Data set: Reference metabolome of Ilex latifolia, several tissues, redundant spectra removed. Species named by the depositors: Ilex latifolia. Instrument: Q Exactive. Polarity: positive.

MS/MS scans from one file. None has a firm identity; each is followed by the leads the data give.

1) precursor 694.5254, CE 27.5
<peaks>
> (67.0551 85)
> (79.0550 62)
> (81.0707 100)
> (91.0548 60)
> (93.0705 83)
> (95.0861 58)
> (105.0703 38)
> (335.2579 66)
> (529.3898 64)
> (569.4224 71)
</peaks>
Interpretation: Low-mass fragments fit 105.0703 C8H9+, 95.0861 C7H11+, 93.0705 C7H9+, 91.0548 C7H7+. Possible markers: 91.0548 (benzyl or tropylium). No confident formula. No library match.

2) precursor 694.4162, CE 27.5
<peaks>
> (95.0862 32) C7H11+
> (119.0859 43) C9H11+
> (133.1014 31) C10H13+
> (161.1327 34) C12H17+
> (175.1487 37) C13H19+
> (187.1484 48) C14H19+
> (189.1639 47) C14H21+
> (201.1638 29) C15H21+
> (437.3421 100) C30H45O2+
> (483.3467 57) C31H47O4+
</peaks>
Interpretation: Likely formula C37H56O11 ([M+NH4]+, ion C37H60NO11+).

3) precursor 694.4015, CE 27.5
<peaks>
> (67.0551 100) C5H7+
> (81.0342 54) C5H5O+
> (81.0706 41) C6H9+
> (91.0548 47) C7H7+
> (93.0705 40) C7H9+
> (109.1016 75) C8H13+
> (439.2694 85) C24H39O7+
> (447.2744 43)
> (465.2849 62)
> (497.3106 56) C27H45O8+
</peaks>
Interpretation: Tentatively the lipid MGDG 24:3;O4 (C33H56O14, [M+NH4]+).

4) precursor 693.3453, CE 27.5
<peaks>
> (61.0292 5) C2H5O2+
> (69.9153 3)
> (79.0549 4) C6H7+
> (81.0343 4) C5H5O+
> (81.0705 4) C6H9+
> (85.0290 6) C4H5O2+
> (91.0549 4) C7H7+
> (465.2108 4) C22H34NaO9+
> (469.2049 11) C21H34NaO10+
> (693.3453 100) C34H54NaO13+ (precursor)
</peaks>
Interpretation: Likely formula C34H54O13 ([M+Na]+, ion C34H54NaO13+).

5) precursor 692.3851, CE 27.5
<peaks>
> (81.0342 92) C5H5O+
> (81.0706 35) C6H9+
> (85.0291 33) C4H5O2+
> (91.0548 40) C7H7+
> (95.0497 32) C6H7O+
> (193.1224 64) C12H17O2+
> (211.1330 100) C12H19O3+
> (267.1592 38) C15H23O4+
> (285.1696 87) C15H25O5+
> (495.2955 72) C27H43O8+
</peaks>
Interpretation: Tentatively the lipid MGDG 24:4;O4 (C33H54O14, [M+NH4]+).

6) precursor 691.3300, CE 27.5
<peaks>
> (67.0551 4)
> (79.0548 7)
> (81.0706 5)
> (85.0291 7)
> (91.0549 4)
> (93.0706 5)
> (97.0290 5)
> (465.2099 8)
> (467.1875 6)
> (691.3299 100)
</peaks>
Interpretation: Low-mass fragments fit 97.0290 C5H5O2+, 79.0548 C6H7+. No confident formula. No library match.

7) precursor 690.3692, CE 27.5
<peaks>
> (79.0549 23) C6H7+
> (81.0342 46) C5H5O+
> (81.0706 26) C6H9+
> (91.0548 24) C7H7+
> (93.0704 23) C7H9+
> (193.1224 31) C12H17O2+
> (211.1329 40) C12H19O3+
> (283.1539 60) C15H23O5+
> (285.1694 37) C15H25O5+
> (493.2795 100) C27H41O8+
</peaks>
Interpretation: Tentatively the lipid MGDG 24:5;O4 (C33H52O14, [M+NH4]+).

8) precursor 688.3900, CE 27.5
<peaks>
> (67.0550 64) C5H7+
> (79.0549 81) C6H7+
> (81.0343 58) C5H5O+
> (81.0706 65) C6H9+
> (91.0548 70) C7H7+
> (93.0704 67) C7H9+
> (105.0703 49) C8H9+
> (281.1750 97) C16H25O4+
> (473.2904 86)
> (491.3015 100) C28H43O7+
</peaks>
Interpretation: Likely formula C34H54O13 ([M+NH4]+, ion C34H58NO13+).

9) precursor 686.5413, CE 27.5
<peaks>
> (57.0708 31) C4H9+
> (71.0864 29) C5H11+
> (73.0655 9) C4H9O+
> (83.0864 6) C6H11+
> (85.1019 19) C6H13+
> (87.0447 8) C4H7O2+
> (89.0604 100) C4H9O2+
> (97.1017 6) C7H13+
> (133.0861 48) C6H13O3+
> (177.1121 19) C8H17O4+
</peaks>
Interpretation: Tentatively CCCCCCCCCCCCCCCOCCOCCOCCOCCOCCOCCOCCOCCOCCOCCO or a related isomer (C35H72O11, [M+NH4]+).
Possible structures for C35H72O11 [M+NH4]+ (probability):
CCCCCCCCCCCCCCCOCCOCCOCCOCCOCCOCCOCCOCCOCCOCCO (40%)
none of these (60%)

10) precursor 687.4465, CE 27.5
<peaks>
> (57.0344 9) C3H5O+
> (69.0343 10) C4H5O+
> (71.0499 49) C4H7O+
> (81.0706 7) C6H9+
> (85.0291 74) C4H5O2+
> (97.0289 8) C5H5O2+
> (129.0548 17) C6H9O3+
> (187.1482 16) C14H19+
> (283.1543 7) C15H23O5+
> (687.4481 100) C40H63O9+ (precursor)
</peaks>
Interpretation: Ion formula probably C40H63O9+.

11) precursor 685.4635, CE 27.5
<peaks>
> (67.0551 6) C5H7+
> (79.0551 4) C6H7+
> (81.0705 7) C6H9+
> (93.0706 3) C7H9+
> (95.0859 5) C7H11+
> (105.0706 2) C8H9+
> (107.0865 2) C8H11+
> (333.2039 2) C18H30NaO4+
> (351.2137 5)
> (685.4648 100) C39H66NaO8+ (precursor)
</peaks>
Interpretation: Likely formula C39H66O8 ([M+Na]+, ion C39H66NaO8+).

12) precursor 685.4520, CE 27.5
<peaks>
> (57.0708 51) C4H9+
> (67.0550 49) C5H7+
> (71.0863 42) C5H11+
> (81.0342 83) C5H5O+
> (81.0705 43) C6H9+
> (83.0498 84) C5H7O+
> (95.0860 39) C7H11+
> (211.1331 57) C12H19O3+
> (313.2736 70) C19H37O3+
> (523.3992 100) C31H55O6+
</peaks>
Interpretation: Ion formula probably C37H65O11+.

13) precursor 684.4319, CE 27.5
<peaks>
> (134.0602 33) C8H8NO+
> (136.0759 5) C8H10NO+
> (152.0708 12) C8H10NO2+
> (178.0863 13) C10H12NO2+
> (180.0658 5) C9H10NO3+
> (206.0813 25) C11H12NO3+
> (486.3580 14) C30H48NO4+
> (504.3685 100) C30H50NO5+
> (522.3793 100) C30H52NO6+
> (684.4328 35) C36H62NO11+ (precursor)
</peaks>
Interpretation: Likely formula C36H61NO11 ([M+H]+, ion C36H62NO11+).

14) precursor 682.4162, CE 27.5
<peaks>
> (95.0861 61) C7H11+
> (107.0860 54) C8H11+
> (119.0859 68) C9H11+
> (141.0184 64) C6H5O4+
> (145.1012 50) C11H13+
> (201.1639 77) C15H21+
> (205.1589 100) C14H21O+
> (407.3310 95) C29H43O+
> (435.3268 61)
> (453.3361 55) C30H45O3+
</peaks>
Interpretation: Tentatively CC1CCC2(C(=O)O)CCC3(C)C(=CCC4C5(C)CC(O)C(OC6OC(C(=O)O)C(O)C(O)C6O)C(C)(CO)C5CCC43C)C2C1C or a related isomer (C36H56O11, [M+NH4]+).

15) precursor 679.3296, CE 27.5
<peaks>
> (61.0293 3) C2H5O2+
> (73.0292 4) C3H5O2+
> (79.0549 3) C6H7+
> (81.0342 4) C5H5O+
> (85.0291 5) C4H5O2+
> (91.0547 5) C7H7+
> (105.0706 3) C8H9+
> (451.1953 7) C21H32NaO9+
> (469.2038 6)
> (679.3293 100) C33H52NaO13+ (precursor)
</peaks>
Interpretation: Ion formula probably C33H52NaO13+.

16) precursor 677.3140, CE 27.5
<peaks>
> (61.0293 4) C2H5O2+
> (79.0549 3) C6H7+
> (81.0342 3) C5H5O+
> (85.0291 5) C4H5O2+
> (91.0549 5) C7H7+
> (93.0703 3) C7H9+
> (97.0288 4) C5H5O2+
> (451.1934 9)
> (467.1896 5) C21H32NaO10+
> (677.3140 100) C33H50NaO13+ (precursor)
</peaks>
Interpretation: Likely formula C33H50O13 ([M+Na]+, ion C33H50NaO13+).

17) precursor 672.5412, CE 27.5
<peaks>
> (57.0708 26) C4H9+
> (67.0550 33) C5H7+
> (69.0707 21) C5H9+
> (71.0863 20) C5H11+
> (79.0549 24) C6H7+
> (81.0705 46) C6H9+
> (93.0702 17) C7H9+
> (95.0860 28) C7H11+
> (313.2732 25)
> (507.4043 100)
</peaks>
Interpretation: Likely formula C38H70O8 ([M+NH4]+, ion C38H74NO8+).

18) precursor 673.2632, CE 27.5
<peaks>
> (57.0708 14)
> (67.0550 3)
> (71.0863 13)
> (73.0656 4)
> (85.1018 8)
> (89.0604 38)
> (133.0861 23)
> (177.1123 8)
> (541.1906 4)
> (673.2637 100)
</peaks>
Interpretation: Low-mass fragments fit 133.0861 C6H13O3+. Possible markers: 133.0861 (polyethylene glycol unit). No confident formula. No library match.

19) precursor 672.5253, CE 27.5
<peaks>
> (57.0708 29) C4H9+
> (69.0707 5) C5H9+
> (71.0863 29) C5H11+
> (73.0655 10) C4H9O+
> (85.1019 18) C6H13+
> (87.0447 9) C4H7O2+
> (89.0603 100) C4H9O2+
> (117.0913 7) C6H13O2+
> (133.0861 53) C6H13O3+
> (177.1121 22) C8H17O4+
</peaks>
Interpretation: Tentatively CCCCCCCCCCCCCCOCCOCCOCCOCCOCCOCCOCCOCCOCCOCCO or a related isomer (C34H70O11, [M+NH4]+). Likely class: Organooxygen compounds.
Possible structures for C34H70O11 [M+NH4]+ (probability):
CCCCCCCCCCCCCCOCCOCCOCCOCCOCCOCCOCCOCCOCCOCCO (59%)
none of these (41%)

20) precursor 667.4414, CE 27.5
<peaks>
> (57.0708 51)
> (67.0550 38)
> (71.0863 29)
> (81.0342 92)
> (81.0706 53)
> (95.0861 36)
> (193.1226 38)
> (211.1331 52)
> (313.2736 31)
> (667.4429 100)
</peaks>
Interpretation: Low-mass fragments fit 95.0861 C7H11+. No confident formula. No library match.

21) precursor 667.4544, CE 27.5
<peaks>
> (67.0549 6) C5H7+
> (79.0550 5) C6H7+
> (81.0705 5) C6H9+
> (91.0549 3) C7H7+
> (93.0706 2) C7H9+
> (95.0861 5) C7H11+
> (105.0705 2) C8H9+
> (333.2042 14) C18H30NaO4+
> (389.2284 6)
> (667.4548 100) C39H64NaO7+ (precursor)
</peaks>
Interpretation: Ion formula probably C39H64NaO7+.

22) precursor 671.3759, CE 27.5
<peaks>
> (67.0549 2) C5H7+
> (81.0705 4) C6H9+
> (91.0549 2) C7H7+
> (93.0706 2) C7H9+
> (95.0861 2) C7H11+
> (121.1013 2) C9H13+
> (199.0220 2) C6H8NaO6+
> (217.0323 3) C6H10NaO7+
> (495.3441 16) C30H48NaO4+
> (671.3766 100) C36H56NaO10+ (precursor)
</peaks>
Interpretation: Ion formula probably C36H56NaO10+.

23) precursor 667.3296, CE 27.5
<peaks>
> (61.0294 5) C2H5O2+
> (67.0551 4) C5H7+
> (79.0549 4) C6H7+
> (81.0705 4) C6H9+
> (85.0292 4) C4H5O2+
> (93.0705 4) C7H9+
> (135.1172 4) C10H15+
> (439.1941 9) C20H32NaO9+
> (469.2041 8) C21H34NaO10+
> (667.3295 100) C32H52NaO13+ (precursor)
</peaks>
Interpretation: Likely formula C32H52O13 ([M+Na]+, ion C32H52NaO13+).

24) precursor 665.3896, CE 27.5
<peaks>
> (95.0860 62) C7H11+
> (107.0860 80) C8H11+
> (119.0859 71) C9H11+
> (121.1016 49) C9H13+
> (145.1013 61) C11H13+
> (159.1169 59) C12H15+
> (187.1482 51) C14H19+
> (201.1640 73) C15H21+
> (407.3311 95) C29H43O+
> (453.3368 100) C30H45O3+
</peaks>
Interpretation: Tentatively CC1(C)CCC2(C(=O)O)CCC3(C)C(=CCC4C5(C)CC(O)C(OC6OC(C(=O)O)C(O)C(O)C6O)C(C)(CO)C5CCC43C)C2C1 or a related isomer (C36H56O11, [M+H]+).

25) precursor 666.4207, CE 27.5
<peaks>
> (95.0133 34) C5H3O2+
> (95.0860 39) C7H11+
> (107.0859 36) C8H11+
> (119.0858 33) C9H11+
> (121.1014 33) C9H13+
> (141.0183 100) C6H5O4+
> (203.1796 42) C15H23+
> (205.1587 56) C14H21O+
> (409.3461 43)
> (437.3417 83) C30H45O2+
</peaks>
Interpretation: Tentatively CC1(C)CCC2(C(=O)O)CCC3(C)C(=CCC4C5(C)CCC(OC6OC(C(=O)O)C(O)C(O)C6O)C(C)(CO)C5CCC43C)C2C1 or a related isomer (C36H56O10, [M+NH4]+).
Possible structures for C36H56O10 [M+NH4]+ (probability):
Tragopogonsaponin A, CC1(C)CCC2(C(=O)O)C(O)CC3(C)C(=CCC4C5(C)CCC(OC6OC(C(=O)O)C(O)C(O)C6O)C(C)(C)C5CCC43C)C2C1 (11%)
CC1(C)CCC2(C(=O)O)CCC3(C)C(=CCC4C5(C)CCC(OC6OC(C(=O)O)C(O)C(O)C6O)C(C)(CO)C5CCC43C)C2C1 (5%)
CC1(C)CCC23CCC4(C)C5(C)CCC6C(C)(C)C(OC7OC(C(=O)O)C(O)C(O)C7O)CCC6(C)C5CC(O)C4(OC2=O)C3C1 (4%)
none of these (80%)

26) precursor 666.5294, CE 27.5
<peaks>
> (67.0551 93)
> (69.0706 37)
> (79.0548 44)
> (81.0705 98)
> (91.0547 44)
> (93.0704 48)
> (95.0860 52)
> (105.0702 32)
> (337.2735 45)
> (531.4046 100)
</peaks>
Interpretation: Low-mass fragments fit 105.0702 C8H9+, 95.0860 C7H11+, 93.0704 C7H9+, 91.0547 C7H7+, 79.0548 C6H7+. Possible markers: 91.0547 (benzyl or tropylium). No confident formula. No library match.

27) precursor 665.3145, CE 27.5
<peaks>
> (61.0293 4) C2H5O2+
> (67.0551 3) C5H7+
> (79.0549 3) C6H7+
> (85.0291 4) C4H5O2+
> (93.0702 4) C7H9+
> (97.0288 3) C5H5O2+
> (135.1169 4) C10H15+
> (439.1945 5) C20H32NaO9+
> (467.1890 8) C21H32NaO10+
> (665.3140 100) C32H50NaO13+ (precursor)
</peaks>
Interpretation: Likely formula C32H50O13 ([M+Na]+, ion C32H50NaO13+).

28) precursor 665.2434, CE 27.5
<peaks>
> (85.0291 20) C4H5O2+
> (103.0395 17) C4H7O3+
> (127.0391 25) C6H7O3+
> (137.0598 22) C8H9O2+
> (145.0495 14) C6H9O4+
> (167.0703 100) C9H11O3+
> (173.0598 18) C11H9O2+
> (175.0754 16) C11H11O2+
> (181.0496 26) C9H9O4+
> (417.1549 18) C22H25O8+
</peaks>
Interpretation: Ion formula probably C32H41O15+.

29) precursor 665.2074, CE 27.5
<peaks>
> (117.0702 5) C9H9+
> (123.0443 6) C7H7O2+
> (145.0648 9) C10H9O+
> (167.0704 100) C9H11O3+
> (173.0598 18) C11H9O2+
> (181.0495 24) C9H9O4+
> (233.0807 4) C13H13O4+
> (387.1436 9) C21H23O7+
> (417.1544 21) C22H25O8+
> (665.2072 17) C31H37O16+ (precursor)
</peaks>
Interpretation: Likely formula C31H36O16 ([M+H]+, ion C31H37O16+). Likely class: Lignan glycosides.

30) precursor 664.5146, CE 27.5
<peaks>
> (67.0551 83) C5H7+
> (69.0707 35) C5H9+
> (79.0550 46) C6H7+
> (81.0706 100) C6H9+
> (91.0549 44) C7H7+
> (93.0704 59) C7H9+
> (95.0861 64) C7H11+
> (105.0706 31) C8H9+
> (337.2741 73) C21H37O3+
> (531.4039 58) C33H55O5+
</peaks>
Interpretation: Ion formula probably C39H70NO7+.
